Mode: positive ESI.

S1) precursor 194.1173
	58.0656 | 19 "C3H8N+"
	71.9522 | 18
	81.0700 | 6 "C6H9+"
	93.0698 | 4 "C7H9+"
	95.0492 | 5 "C6H7O+"
	97.0648 | 5 "C6H9O+"
	105.0698 | 4 "C8H9+"
	107.0492 | 6 "C7H7O+"
	111.9683 | 8
	112.9787 | 7
	119.0859 | 8 "C9H11+"
	130.9888 | 8
	133.1012 | 7 "C10H13+"
	135.0441 | 64 "C8H7O2+"
	136.0473 | 4
	147.1168 | 21
	148.1203 | 5
	149.0959 | 5 "C10H13O+"
	157.1010 | 10
	175.1119 | 21
	176.1151 | 6
	194.1174 | 100 "C11H16NO2+ precursor"
-> Likely formula C11H15NO2 ([M+H]+, ion C11H16NO2+). Confidence 0.79. Elutes at 4.2 min.

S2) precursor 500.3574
	81.0702 | 4
	95.0857 | 4 "C7H11+"
	105.0696 | 5 "C8H9+"
	113.0964 | 16 "C7H13O+"
	145.1013 | 4
	147.1175 | 4
	157.1019 | 4
	159.1172 | 6 "C12H15+"
	159.8098 | 3
	232.9145 | 4
	253.1964 | 17
	254.1911 | 3
	318.2737 | 3
	333.7992 | 3
	365.2864 | 15
	383.2955 | 7 "C26H39O2+"
	411.2896 | 78 "C27H39O3+"
	411.3427 | 4
	412.2915 | 19
	429.3001 | 100 "C27H41O4+"
	430.3047 | 20
	447.3115 | 15 "C27H43O5+"
-> [M+NH4]+ of C27H46O7; a weak lead is CC(CCC(=O)C(O)C(O)CO)C1CCC2C3C(O)CC4CC(O)CCC4(C)C3CC(O)C12C or something close to it. Likely class: Steroids and steroid derivatives. Confidence 0.50. Elutes at 4.1 min.

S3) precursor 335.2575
	81.0700 | 33 "C6H9+"
	93.0701 | 24 "C7H9+"
	95.0860 | 24 "C7H11+"
	105.0703 | 21 "C8H9+"
	107.0857 | 51 "C8H11+"
	119.0861 | 23 "C9H11+"
	121.1017 | 24 "C9H13+"
	131.0864 | 17 "C10H11+"
	133.1008 | 31 "C10H13+"
	135.1168 | 44 "C10H15+"
	147.1168 | 41 "C11H15+"
	159.1172 | 24 "C12H15+"
	161.1319 | 27 "C12H17+"
	166.0688 | 49
	173.1325 | 30 "C13H17+"
	187.1485 | 21 "C14H19+"
	255.2118 | 21 "C19H27+"
	281.2255 | 41 "C21H29+"
	287.2377 | 23 "C20H31O+"
	299.2346 | 47
	317.2123 | 11
	317.2474 | 100 "C21H33O2+"
-> [M+H]+ of C21H34O3; a weak lead is 11-Keto-pregnanediol, CC(O)C1CCC2C3CCC4CC(O)CCC4(C)C3C(=O)CC12C or something close to it. Likely class: Steroids and steroid derivatives. Confidence 0.63. Elutes at 4.1 min.
Possible structures for C21H34O3 [M+H]+ (probability): 11-Keto-pregnanediol, CC(O)C1CCC2C3CCC4CC(O)CCC4(C)C3C(=O)CC12C (0.11) | other (0.89)

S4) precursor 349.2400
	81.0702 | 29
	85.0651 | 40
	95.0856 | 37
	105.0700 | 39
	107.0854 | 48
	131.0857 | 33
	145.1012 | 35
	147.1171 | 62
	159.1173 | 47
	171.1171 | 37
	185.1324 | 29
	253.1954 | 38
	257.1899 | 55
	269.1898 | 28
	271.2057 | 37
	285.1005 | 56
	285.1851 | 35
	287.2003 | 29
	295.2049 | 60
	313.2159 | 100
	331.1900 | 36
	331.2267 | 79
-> Fragments with one fitting formula: 171.1171 C13H15+, 159.1173 C12H15+, 147.1171 C11H15+, 145.1012 C11H13+, 131.0857 C10H11+, 107.0854 C8H11+, 105.0700 C8H9+, 95.0856 C7H11+, 85.0651 C5H9O+, 81.0702 C6H9+. No formula scored well. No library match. Elutes at 4.3 min.

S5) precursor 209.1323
	56.9653 | 3
	84.9598 | 30
	85.9635 | 2
	93.0700 | 2 "C7H9+"
	102.9705 | 4
	125.9864 | 3
	131.0857 | 2 "C10H11+"
	143.9970 | 8
	145.1015 | 2 "C11H13+"
	149.0602 | 8
	149.0964 | 7
	149.1324 | 2
	153.0696 | 2 "C12H9+"
	163.1114 | 2
	165.0699 | 3 "C13H9+"
	167.0856 | 49 "C13H11+"
	179.0856 | 9 "C14H11+"
	180.0936 | 11 "C14H12+•"
	181.1012 | 17 "C14H13+"
	191.1063 | 4
	194.1092 | 10 "C15H14+•"
	209.1328 | 100 "C16H17+ precursor"
-> Best ion formula, uncertain: C16H17+. Confidence 0.70. Elutes at 4.1 min.

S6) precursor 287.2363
	81.0703 | 41 "C6H9+"
	93.0699 | 28 "C7H9+"
	95.0855 | 40 "C7H11+"
	105.0699 | 20 "C8H9+"
	107.0858 | 28 "C8H11+"
	109.1013 | 38 "C8H13+"
	119.0856 | 22 "C9H11+"
	121.1012 | 35 "C9H13+"
	133.1012 | 31 "C10H13+"
	135.1168 | 34 "C10H15+"
	144.1021 | 47
	145.1016 | 26 "C11H13+"
	147.1171 | 60 "C11H15+"
	159.1171 | 23 "C12H15+"
	161.1325 | 45 "C12H17+"
	173.1326 | 24 "C13H17+"
	241.1950 | 29 "C18H25+"
	243.2106 | 24 "C18H27+"
	252.2321 | 63
	269.2260 | 44 "C20H29+"
	270.2428 | 80
	287.2368 | 100 "C20H31O+ precursor"
-> The ion is C20H31O+. Confidence 0.99. Elutes at 4.1 min.
Possible structures for C20H32O2 [M+H-H2O]+ (probability): CC12CCC3C(CCC4CC(CO)CCC43C)C1CCC2=O (0.07) | CC12CCC3C(CCC4CC(O)CCC43C)C1CCC2C=O (0.03) | O=C(O)CCCCCCCC1CCC2C3CCC=CC3C2C1 (0.03) | other (0.87)

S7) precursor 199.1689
	55.0548 | 29 "C4H7+"
	57.0340 | 48 "C3H5O+"
	57.0704 | 61 "C4H9+"
	67.0548 | 7 "C5H7+"
	69.0703 | 22 "C5H9+"
	74.0967 | 100
	81.0700 | 21 "C6H9+"
	83.0857 | 43 "C6H11+"
	85.0649 | 58 "C5H9O+"
	91.0543 | 39 "C7H7+"
	95.0855 | 23 "C7H11+"
	97.0649 | 8 "C6H9O+"
	97.1010 | 32 "C7H13+"
	100.0758 | 26
	107.0858 | 24 "C8H11+"
	116.9621 | 16
	121.1014 | 10 "C9H13+"
	143.0856 | 9
	155.1429 | 11 "C10H19O+"
	157.1010 | 17
	163.1485 | 10 "C12H19+"
	199.1692 | 27 "C12H23O2+ precursor"
-> Likely formula C12H22O2 ([M+H]+, ion C12H23O2+). Confidence 0.76. Elutes at 4.2 min.

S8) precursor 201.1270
	74.0965 | 5
	81.0698 | 10 "C6H9+"
	91.9126 | 6
	117.0696 | 8 "C9H9+"
	119.0860 | 7 "C9H11+"
	143.0856 | 8 "C11H11+"
	145.1011 | 10 "C11H13+"
	155.0859 | 10 "C12H11+"
	155.9746 | 9
	156.0987 | 6
	159.1172 | 13 "C12H15+"
	173.1317 | 9 "C13H17+"
	187.9590 | 6
	201.1279 | 100 "C14H17O+ precursor"
-> Best ion formula, uncertain: C14H17O+. Confidence 0.87. Elutes at 4.0 min.
Possible structures for C14H16O [M+H]+ (probability): 4,4-dimethyl-3,3a-dihydro-2H-cyclopenta[i]inden-1-one, CC1(C)C=C2C=CC=CC23C(=O)CCC13 (0.11) | tricyclo[7.4.1.01,5]tetradeca-6,10,12-trien-14-one, O=C1C2C=CC=CC13CCCC3C=CC2 (0.11) | 3,3-dimethyl-2,5,6,7-tetrahydro-s-indacen-1-one, CC1(C)CC(=O)c2cc3c(cc21)CCC3 (0.08) | other (0.70)

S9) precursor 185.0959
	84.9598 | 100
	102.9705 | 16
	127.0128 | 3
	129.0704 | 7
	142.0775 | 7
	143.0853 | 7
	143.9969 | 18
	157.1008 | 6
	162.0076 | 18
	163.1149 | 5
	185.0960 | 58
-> Best ion formula, uncertain: C13H13O+. May be an in-source fragment. Much of the strong signal is not assigned to this ion. Elutes at 4.1 min.

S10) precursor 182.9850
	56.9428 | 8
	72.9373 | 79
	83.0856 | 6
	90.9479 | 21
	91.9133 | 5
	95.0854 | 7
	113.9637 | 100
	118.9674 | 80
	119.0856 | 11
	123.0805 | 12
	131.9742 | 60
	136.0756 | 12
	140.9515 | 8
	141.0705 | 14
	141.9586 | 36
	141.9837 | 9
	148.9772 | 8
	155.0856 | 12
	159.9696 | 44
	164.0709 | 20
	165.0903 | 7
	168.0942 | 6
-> Reads as inorganic or metal-containing ion. Confidence 0.80. Elutes at 4.2 min.

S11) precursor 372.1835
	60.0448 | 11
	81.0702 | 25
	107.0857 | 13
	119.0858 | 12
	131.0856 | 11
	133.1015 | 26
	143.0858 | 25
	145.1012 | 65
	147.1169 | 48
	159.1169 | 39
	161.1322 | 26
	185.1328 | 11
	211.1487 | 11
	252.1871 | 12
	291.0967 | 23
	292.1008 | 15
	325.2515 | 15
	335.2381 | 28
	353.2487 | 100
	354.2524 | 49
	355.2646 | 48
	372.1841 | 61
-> Fragments with one fitting formula: 161.1322 C12H17+, 159.1169 C12H15+, 147.1169 C11H15+, 145.1012 C11H13+, 143.0858 C11H11+, 133.1015 C10H13+, 131.0856 C10H11+, 119.0858 C9H11+, 107.0857 C8H11+, 81.0702 C6H9+, 60.0448 C2H6NO+. No formula scored well. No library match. Elutes at 4.1 min.

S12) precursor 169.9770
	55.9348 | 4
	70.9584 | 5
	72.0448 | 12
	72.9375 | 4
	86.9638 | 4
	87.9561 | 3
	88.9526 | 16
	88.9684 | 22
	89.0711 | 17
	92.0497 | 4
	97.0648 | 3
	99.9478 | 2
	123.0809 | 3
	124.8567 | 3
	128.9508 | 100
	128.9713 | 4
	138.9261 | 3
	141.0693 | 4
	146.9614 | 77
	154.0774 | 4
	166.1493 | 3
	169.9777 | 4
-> Reads as inorganic or metal-containing ion. Confidence 0.80. Elutes at 4.1 min.

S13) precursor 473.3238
	91.9116 | 7
	107.0855 | 6 "C8H11+"
	121.1016 | 10 "C9H13+"
	133.1012 | 6 "C10H13+"
	339.1504 | 6
	473.3238 | 100 "C29H45O5+ precursor"
-> Best ion formula, uncertain: C29H45O5+. A better scan would help confirm this. Confidence 0.70. Elutes at 4.2 min.

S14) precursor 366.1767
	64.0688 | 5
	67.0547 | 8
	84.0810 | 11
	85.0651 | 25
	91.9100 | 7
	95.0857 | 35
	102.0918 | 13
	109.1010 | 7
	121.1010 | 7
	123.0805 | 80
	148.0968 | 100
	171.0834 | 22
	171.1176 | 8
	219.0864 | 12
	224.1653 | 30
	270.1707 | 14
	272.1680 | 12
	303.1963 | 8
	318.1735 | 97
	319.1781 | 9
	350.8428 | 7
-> Precursor loses CH4S to 318.1735. Fragments with one fitting formula: 148.0968 C6H14NO3+, 123.0805 C8H11O+, 121.1010 C9H13+, 109.1010 C8H13+, 102.0918 C5H12NO+, 95.0857 C7H11+, 85.0651 C5H9O+, 84.0810 C5H10N+, 67.0547 C5H7+. Candidate ion formulas, none certain: C16H32NO4S2+ (84% of fragment height). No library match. Elutes at 4.2 min.

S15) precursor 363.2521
	81.0701 | 22 "C6H9+"
	105.0699 | 22 "C8H9+"
	107.0857 | 31 "C8H11+"
	119.0853 | 21 "C9H11+"
	133.1012 | 28 "C10H13+"
	135.1170 | 12 "C10H15+"
	145.1011 | 37 "C11H13+"
	147.1167 | 13 "C11H15+"
	157.1012 | 22 "C12H13+"
	159.1168 | 54 "C12H15+"
	161.1322 | 12 "C12H17+"
	171.1170 | 11 "C13H15+"
	173.1323 | 40 "C13H17+"
	238.0751 | 53
	251.1792 | 23 "C19H23+"
	253.1953 | 87 "C19H25+"
	271.2054 | 31 "C19H27O+"
	281.2263 | 27 "C21H29+"
	299.2372 | 31 "C21H31O+"
	309.2209 | 38 "C22H29O+"
	327.2317 | 100 "C22H31O2+"
	363.2549 | 44 "C22H35O4+ precursor"
-> Likely formula C22H34O4 ([M+H]+, ion C22H35O4+). Likely class: Steroids and steroid derivatives. Confidence 0.82. Elutes at 4.1 min.
Possible structures (probability): Dinorhyocholic acid, CC(C(=O)O)C1CCC2C3C(O)C(O)C4CC(O)CCC4(C)C3CCC12C as [M+H-H2O]+ (0.12) | CC1C(=O)OC2CC3C4CCC5CC(O)C(O)CC5(C)C4CCC3(C)C21 as [M+H]+ (0.09) | CC(C(=O)O)C1CCC2C3CCC4CC(O)CCC4(C)C3C(=O)CC12C as [M+H]+ (0.08) | Dinoravicholic acid, CC(C(=O)O)C1C(O)CC2C3C(O)CC4CC(O)CCC4(C)C3CCC21C as [M+H-H2O]+ (0.07) | other (0.64)

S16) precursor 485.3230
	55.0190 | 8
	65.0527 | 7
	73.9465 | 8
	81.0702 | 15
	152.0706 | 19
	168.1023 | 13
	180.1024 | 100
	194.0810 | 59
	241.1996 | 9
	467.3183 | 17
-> Fragments with one fitting formula: 168.1023 C9H14NO2+, 152.0706 C8H10NO2+, 81.0702 C6H9+. Candidate ion formulas, none certain: C25H45N2O7+ (66% of fragment height). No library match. Elutes at 4.3 min.

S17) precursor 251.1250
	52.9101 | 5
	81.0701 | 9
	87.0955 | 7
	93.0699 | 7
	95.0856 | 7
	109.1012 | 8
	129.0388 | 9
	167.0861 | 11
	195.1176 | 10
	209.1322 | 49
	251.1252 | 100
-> The ion is C12H20NaO4+. Another ion of the same compound would help confirm this. Elutes at 4.1 min.

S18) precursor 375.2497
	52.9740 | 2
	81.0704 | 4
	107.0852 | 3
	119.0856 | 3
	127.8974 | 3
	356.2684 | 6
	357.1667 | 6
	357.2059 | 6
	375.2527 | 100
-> Best ion formula, uncertain: C21H36NaO4+. A better scan would help confirm this. Elutes at 4.1 min.

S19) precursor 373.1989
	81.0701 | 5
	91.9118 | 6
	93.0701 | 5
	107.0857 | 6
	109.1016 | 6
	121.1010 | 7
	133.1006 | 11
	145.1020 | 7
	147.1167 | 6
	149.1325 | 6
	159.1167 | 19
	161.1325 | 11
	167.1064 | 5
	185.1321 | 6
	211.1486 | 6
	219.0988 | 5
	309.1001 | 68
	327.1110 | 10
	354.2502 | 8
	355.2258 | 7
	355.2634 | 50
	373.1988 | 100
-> The ion is C20H30NaO5+. A better scan would help confirm this. Elutes at 4.1 min.

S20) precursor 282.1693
	81.0700 | 15 "C6H9+"
	93.0701 | 13 "C7H9+"
	95.0858 | 27 "C7H11+"
	99.0442 | 20 "C5H7O2+"
	105.0704 | 16 "C8H9+"
	105.0943 | 11
	121.1008 | 14 "C9H13+"
	131.0857 | 26 "C10H11+"
	143.0852 | 21 "C11H11+"
	157.1012 | 15 "C12H13+"
	171.1173 | 12 "C13H15+"
	185.1320 | 16 "C14H17+"
	189.0910 | 50 "C12H13O2+"
	195.1170 | 20
	203.1069 | 14 "C13H15O2+"
	211.1496 | 17
	213.0909 | 19
	225.1644 | 16
	237.1631 | 100
	247.1329 | 73 "C15H19O3+"
	273.1064 | 12
-> Likely formula C15H20O4 ([M+NH4]+, ion C15H24NO4+). Confidence 0.94. Elutes at 4.0 min.

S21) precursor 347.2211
	81.0700 | 6 "C6H9+"
	93.0699 | 10 "C7H9+"
	95.0856 | 9 "C7H11+"
	105.0699 | 12 "C8H9+"
	107.0857 | 13 "C8H11+"
	119.0857 | 11 "C9H11+"
	121.0648 | 18 "C8H9O+"
	133.1016 | 4 "C10H13+"
	145.1014 | 12 "C11H13+"
	147.1175 | 9 "C11H15+"
	159.1171 | 6 "C12H15+"
	163.1121 | 19 "C11H15O+"
	269.1905 | 15 "C19H25O+"
	285.1849 | 5 "C19H25O2+"
	286.2371 | 24
	293.1880 | 4
	303.1947 | 10 "C19H27O3+"
	311.2007 | 5 "C21H27O2+"
	325.0735 | 5
	329.1766 | 6
	329.2116 | 18 "C21H29O3+"
	347.2221 | 100 "C21H31O4+ precursor"
-> Likely formula C21H30O4 ([M+H]+, ion C21H31O4+). Confidence 0.86. Elutes at 4.1 min.
Possible structures for C21H30O4 [M+H]+ (probability): 21-Deoxycortisol, CC(=O)C1(O)CCC2C3CCC4=CC(=O)CCC4(C)C3C(O)CC21C (0.30) | Corticosterone, CC12CCC(=O)C=C1CCC1C2C(O)CC2(C)C(C(=O)CO)CCC12 (0.23) | CC(=O)C1(O)CCC2C3CCC4=CC(=O)CC(O)C4(C)C3CCC21C (0.09) | 6beta-hydroxy-11-deoxycorticosterone, CC12CCC(=O)C=C1C(O)CC1C2CCC2(C)C(C(=O)CO)CCC12 (0.05) | other (0.33)

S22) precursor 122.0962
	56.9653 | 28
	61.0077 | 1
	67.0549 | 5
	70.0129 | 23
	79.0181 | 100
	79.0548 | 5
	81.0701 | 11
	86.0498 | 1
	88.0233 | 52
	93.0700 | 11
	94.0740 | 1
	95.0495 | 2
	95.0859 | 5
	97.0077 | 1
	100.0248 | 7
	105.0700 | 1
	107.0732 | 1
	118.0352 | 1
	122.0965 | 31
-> The ion is C8H12N+. Much of the strong signal is not assigned to this ion. Elutes at 4.1 min.

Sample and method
Source: Rattus norvegicus
Acquired on: Q Exactive
Preparation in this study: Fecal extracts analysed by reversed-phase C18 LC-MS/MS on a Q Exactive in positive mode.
Material: feces
Treatment: prebiotic diet
Setting: chronic disruption of rhythms
Data set: ONR Primary - Rat - fecal
